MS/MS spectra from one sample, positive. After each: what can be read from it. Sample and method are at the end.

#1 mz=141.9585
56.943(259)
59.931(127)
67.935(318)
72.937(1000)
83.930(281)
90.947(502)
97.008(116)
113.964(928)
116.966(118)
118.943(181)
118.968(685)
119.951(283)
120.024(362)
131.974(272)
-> Likely inorganic or metal-containing ion. Confidence 0.80. Observed at 0.0 min.

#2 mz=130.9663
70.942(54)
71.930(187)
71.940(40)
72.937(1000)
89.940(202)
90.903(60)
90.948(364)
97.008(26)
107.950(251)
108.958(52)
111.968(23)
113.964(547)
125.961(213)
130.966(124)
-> Likely inorganic or metal-containing ion. Confidence 0.80. Observed at 0.0 min.

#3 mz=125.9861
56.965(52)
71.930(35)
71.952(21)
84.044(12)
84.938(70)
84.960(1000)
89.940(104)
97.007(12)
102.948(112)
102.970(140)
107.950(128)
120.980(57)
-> Likely inorganic or metal-containing ion. Confidence 0.80. Observed at 0.1 min.

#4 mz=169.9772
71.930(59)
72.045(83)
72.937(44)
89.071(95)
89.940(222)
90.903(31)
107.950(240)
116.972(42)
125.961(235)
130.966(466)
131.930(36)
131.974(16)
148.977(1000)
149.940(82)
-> Likely inorganic or metal-containing ion. Confidence 0.80. Observed at 0.1 min.

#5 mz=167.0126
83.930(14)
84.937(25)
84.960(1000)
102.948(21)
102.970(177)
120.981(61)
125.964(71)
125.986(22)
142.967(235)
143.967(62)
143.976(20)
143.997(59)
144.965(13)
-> Likely inorganic or metal-containing ion. Confidence 0.80. Observed at 0.2 min.

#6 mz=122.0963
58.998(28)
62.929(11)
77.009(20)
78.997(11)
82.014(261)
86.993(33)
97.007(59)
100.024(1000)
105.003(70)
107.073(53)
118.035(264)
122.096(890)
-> Best ion formula, uncertain: C8H12N+. Some main peaks are unassigned, so the spectrum may be mixed. Observed at 0.2 min.

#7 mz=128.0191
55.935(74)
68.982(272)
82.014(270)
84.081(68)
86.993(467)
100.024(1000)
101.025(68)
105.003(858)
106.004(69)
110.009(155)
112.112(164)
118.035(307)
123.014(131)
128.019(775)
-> Likely magnesium adduct ion: MgC3H6NO3+. Confidence 0.73. Observed at 0.2 min.

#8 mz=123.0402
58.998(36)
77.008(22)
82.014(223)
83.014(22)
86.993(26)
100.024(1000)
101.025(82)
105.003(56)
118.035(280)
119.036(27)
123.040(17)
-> Likely magnesium adduct ion: MgC4H7N2O+. Confidence 0.89. Observed at 0.2 min.

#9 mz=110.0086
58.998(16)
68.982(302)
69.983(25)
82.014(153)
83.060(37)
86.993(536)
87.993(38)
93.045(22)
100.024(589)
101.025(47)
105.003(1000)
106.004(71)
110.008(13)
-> Likely magnesium adduct ion: MgC3H4NO2+. Confidence 0.96. Observed at 0.2 min.

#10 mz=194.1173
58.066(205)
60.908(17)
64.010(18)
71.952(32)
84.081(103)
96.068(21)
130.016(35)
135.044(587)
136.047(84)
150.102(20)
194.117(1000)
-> Best ion formula, uncertain: C11H16NO2+. Confidence 0.66. Observed at 0.2 min.
Chance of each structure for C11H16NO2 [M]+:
- 0.47 (3-carboxyphenyl)methyl-trimethylazanium, C[N+](C)(C)Cc1cccc(C(=O)O)c1
- 0.05 (4-carboxyphenyl)methyl-trimethylazanium, C[N+](C)(C)Cc1ccc(C(=O)O)cc1
- 0.48 something else
Peak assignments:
- 194.117 = C11H16NO2+ precursor
- 135.044 = C8H7O2+ loss of C3H9N
- 84.081 = C5H10N+
- 58.066 = C3H8N+

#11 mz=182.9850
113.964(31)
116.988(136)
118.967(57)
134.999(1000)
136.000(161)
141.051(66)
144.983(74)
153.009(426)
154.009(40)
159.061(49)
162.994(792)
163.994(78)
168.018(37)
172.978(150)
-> Likely inorganic or metal-containing ion. A better scan would help confirm this. Confidence 0.78. Observed at 0.2 min.

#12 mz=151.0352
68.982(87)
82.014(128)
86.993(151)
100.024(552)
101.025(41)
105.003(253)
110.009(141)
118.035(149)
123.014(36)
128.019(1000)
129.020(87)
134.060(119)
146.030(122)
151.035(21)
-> Likely magnesium adduct ion: MgC5H7N2O2+. Confidence 0.79. Observed at 0.2 min.

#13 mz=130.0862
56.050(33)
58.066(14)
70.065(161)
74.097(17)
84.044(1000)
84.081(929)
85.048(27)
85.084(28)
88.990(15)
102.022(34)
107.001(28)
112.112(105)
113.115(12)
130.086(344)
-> Tentatively Pipecolic acid, O=C(O)C1CCCCN1 (C6H11NO2, [M+H]+). Likely class: Carboxylic acids and derivatives. Confidence 0.69. Observed at 0.2 min.
Chance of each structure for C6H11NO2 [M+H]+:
- 0.69 Pipecolic acid, O=C(O)C1CCCCN1
- 0.31 something else
Peak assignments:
- 130.086 = C6H12NO2+ precursor
- 84.081 = C5H10N+ loss of CH2O2
- 84.044 = C4H6NO+ loss of C2H6O
- 70.065 = C4H8N+ loss of C2H4O2

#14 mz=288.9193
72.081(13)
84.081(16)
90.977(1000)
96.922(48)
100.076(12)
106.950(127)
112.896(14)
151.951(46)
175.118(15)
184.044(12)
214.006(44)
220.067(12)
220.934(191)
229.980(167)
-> Likely inorganic or metal-containing ion. Confidence 0.80. Observed at 0.2 min.

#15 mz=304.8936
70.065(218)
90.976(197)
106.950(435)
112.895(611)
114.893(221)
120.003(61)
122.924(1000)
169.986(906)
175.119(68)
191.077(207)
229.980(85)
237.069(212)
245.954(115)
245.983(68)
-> Likely inorganic or metal-containing ion. Confidence 0.80. Observed at 0.2 min.

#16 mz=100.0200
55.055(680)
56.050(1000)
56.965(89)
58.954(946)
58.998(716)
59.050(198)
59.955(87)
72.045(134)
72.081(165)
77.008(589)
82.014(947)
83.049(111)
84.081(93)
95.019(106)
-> Unassigned. Observed at 0.3 min.

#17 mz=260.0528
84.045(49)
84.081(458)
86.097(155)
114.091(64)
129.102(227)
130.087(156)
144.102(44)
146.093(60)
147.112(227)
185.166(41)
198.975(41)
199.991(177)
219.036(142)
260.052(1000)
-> Best ion formula, uncertain: C11H11NNaO5+. Another ion of the same compound would help confirm this. Observed at 0.3 min.

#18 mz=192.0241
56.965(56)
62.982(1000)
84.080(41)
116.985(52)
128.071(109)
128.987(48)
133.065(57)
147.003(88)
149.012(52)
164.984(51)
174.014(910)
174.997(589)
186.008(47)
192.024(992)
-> Mass differences fit NH3 to 174.997, H2O to 174.014, C5H7NO3 to 62.982. Observed at 0.3 min.

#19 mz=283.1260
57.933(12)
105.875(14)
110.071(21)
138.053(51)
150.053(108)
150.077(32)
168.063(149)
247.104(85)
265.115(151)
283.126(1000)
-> Best ion formula, uncertain: C11H20N2NaO5+. Another ion of the same compound would help confirm this. Confidence 0.85. Observed at 0.3 min.
Peak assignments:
- 283.126 = C11H20N2NaO5+ precursor
- 265.115 = C11H18N2NaO4+ loss of H2O
- 168.063 = C6H11NNaO3+
- 150.077 = C5H12NO4+
- 150.053 = C6H9NNaO2+
- 138.053 = C5H9NNaO2+

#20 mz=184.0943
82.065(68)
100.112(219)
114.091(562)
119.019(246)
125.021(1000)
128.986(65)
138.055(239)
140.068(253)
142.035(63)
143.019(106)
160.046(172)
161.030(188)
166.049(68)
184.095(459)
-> Tentatively Carnitine, C[N+](C)(C)CC(O)CC(=O)O (C7H15NO3, [M+Na]+). A better scan would help confirm this. Confidence 0.64. Observed at 0.3 min.
Chance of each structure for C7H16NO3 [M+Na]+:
- 0.64 Carnitine, C[N+](C)(C)CC(O)CC(=O)O
- 0.36 something else
Peak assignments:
- 184.095 = C7H15NNaO3+ precursor
- 140.068 = C5H11NNaO2+ loss of C2H4O
- 125.021 = C4H6NaO3+ loss of C3H9N
- 114.091 = C6H12NO+ loss of CH3NaO2
- 100.112 = C6H14N+ loss of CHNaO3
- 82.065 = C5H8N+

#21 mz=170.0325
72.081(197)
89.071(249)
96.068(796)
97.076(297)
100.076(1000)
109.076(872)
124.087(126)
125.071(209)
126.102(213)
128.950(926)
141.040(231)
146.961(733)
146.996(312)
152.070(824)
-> Likely inorganic or metal-containing ion. A better scan would help confirm this. Confidence 0.78. Observed at 0.3 min.

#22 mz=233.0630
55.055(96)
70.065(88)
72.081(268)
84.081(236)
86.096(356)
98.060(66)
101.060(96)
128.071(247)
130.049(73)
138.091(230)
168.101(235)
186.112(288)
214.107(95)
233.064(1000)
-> Small ions: 128.071 C6H10NO2+, 101.060 C5H9O2+, 98.060 C5H8NO+, 70.065 C4H8N+, 55.055 C4H7+. Commonly read as 70.065 (proline immonium), though other structures fit. Observed at 0.3 min.

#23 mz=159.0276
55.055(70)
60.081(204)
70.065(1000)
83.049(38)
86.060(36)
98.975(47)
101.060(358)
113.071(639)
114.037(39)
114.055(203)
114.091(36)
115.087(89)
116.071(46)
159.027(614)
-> Best ion formula, uncertain: C5H4N4NaO+. Possibly formed in the source. Some main peaks are unassigned, so the spectrum may be mixed. Observed at 0.3 min.

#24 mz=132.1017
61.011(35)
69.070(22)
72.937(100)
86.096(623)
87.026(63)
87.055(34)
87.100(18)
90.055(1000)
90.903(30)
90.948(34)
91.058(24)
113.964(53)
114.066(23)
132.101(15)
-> Likely formula C6H13NO2 ([M+H]+, ion C6H14NO2+). Likely class: Carboxylic acids and derivatives. A better scan would help confirm this. Confidence 0.92. Observed at 0.4 min.
Chance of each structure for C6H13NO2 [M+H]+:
- 0.23 2-(propan-2-ylamino)propanoic acid, CC(C)NC(C)C(=O)O
- 0.07 Leucine, CC(C)CC(N)C(=O)O
- 0.70 something else
Peak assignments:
- 132.101 = C6H14NO2+ precursor
- 90.055 = C3H8NO2+ loss of C3H6
- 86.096 = C5H12N+ loss of CH2O2

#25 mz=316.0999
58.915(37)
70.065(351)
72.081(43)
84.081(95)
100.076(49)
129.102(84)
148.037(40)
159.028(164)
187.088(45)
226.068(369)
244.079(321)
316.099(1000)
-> [M+Na]+ of C11H19NO8, probably N-Acetylmuramic Acid, CC(=O)NC1C(O)OC(CO)C(O)C1OC(C)C(=O)O. Likely class: Organooxygen compounds. Confidence 0.74. Observed at 0.4 min.
Chance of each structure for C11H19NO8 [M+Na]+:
- 0.85 N-Acetylmuramic Acid, CC(=O)NC1C(O)OC(CO)C(O)C1OC(C)C(=O)O
- 0.15 something else
Peak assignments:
- 316.099 = C11H19NNaO8+ precursor
- 244.079 = C8H15NNaO6+ loss of C3H4O2
- 226.068 = C8H13NNaO5+ loss of C3H6O3
- 159.028 = C6H7O5+
- 148.037 = C6H7NNaO2+
- 100.076 = C5H10NO+
- 84.081 = C5H10N+
- 72.081 = C4H10N+
- 70.065 = C4H8N+

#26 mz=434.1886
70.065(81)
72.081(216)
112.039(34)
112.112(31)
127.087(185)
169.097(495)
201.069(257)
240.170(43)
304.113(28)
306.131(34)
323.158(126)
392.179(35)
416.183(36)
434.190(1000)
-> Likely formula C17H31N5O4S2 ([M+H]+, ion C17H32N5O4S2+). Likely class: Carboxylic acids and derivatives. Confidence 0.84. Observed at 0.4 min.
Peak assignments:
- 434.190 = C17H32N5O4S2+ precursor
- 392.179 = C15H30N5O3S2+ loss of C2H2O
- 306.131 = C12H24N3O2S2+
- 240.170 = C12H22N3O2+
- 169.097 = C8H13N2O2+
- 127.087 = C6H11N2O+
- 112.112 = C7H14N+
- 112.039 = C5H6NO2+
- 72.081 = C4H10N+
- 70.065 = C4H8N+

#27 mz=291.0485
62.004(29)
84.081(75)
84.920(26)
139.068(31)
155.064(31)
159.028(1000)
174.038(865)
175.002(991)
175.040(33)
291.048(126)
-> Small ions: 84.081 C5H10N+. Formula candidates: C8H12N4O6P+ (score 0.15, explains 79%). Observed at 0.4 min.

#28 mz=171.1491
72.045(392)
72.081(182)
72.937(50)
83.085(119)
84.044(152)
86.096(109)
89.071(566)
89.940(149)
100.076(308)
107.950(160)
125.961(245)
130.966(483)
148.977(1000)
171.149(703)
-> Best ion formula, uncertain: C9H19N2O+. Observed at 0.4 min.

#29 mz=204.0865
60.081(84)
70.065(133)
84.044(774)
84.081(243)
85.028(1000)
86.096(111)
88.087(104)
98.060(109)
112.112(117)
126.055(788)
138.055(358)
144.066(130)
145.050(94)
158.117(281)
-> Tentatively N-acetylglucosamine, CC(=O)NC1C(O)OC(CO)C(O)C1O (C8H15NO6, [M+H-H2O]+). Likely class: Organooxygen compounds. Confidence 0.54. Observed at 0.4 min.
Chance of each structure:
- 0.54 N-acetylglucosamine, CC(=O)NC1C(O)OC(CO)C(O)C1O as [M+H-H2O]+
- 0.09 N-Acetyl-glucopyranosylamine, CC(=O)NC1OC(CO)C(O)C(O)C1O as [M+H-H2O]+
- 0.03 CC1=NC2C(O1)OC(CO)C(O)C2O as [M+H]+
- 0.34 something else
Peak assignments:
- 145.050 = C6H9O4+ loss of C2H5NO
- 144.066 = C6H10NO3+ loss of C2H4O2
- 138.055 = C7H8NO2+ loss of CH6O3
- 126.055 = C6H8NO2+ loss of C2H6O3
- 98.060 = C5H8NO+
- 86.096 = C5H12N+
- 85.028 = C4H5O2+
- 84.081 = C5H10N+
- 84.044 = C4H6NO+
- 70.065 = C4H8N+
- 60.081 = C3H10N+

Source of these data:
Source: Rattus
Mass spectrometer: Q Exactive
Preparation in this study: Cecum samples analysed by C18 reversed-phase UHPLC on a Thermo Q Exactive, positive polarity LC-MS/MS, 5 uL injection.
Material: cecum
Method: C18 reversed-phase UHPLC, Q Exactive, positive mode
Study: SEED - Rat Cecum
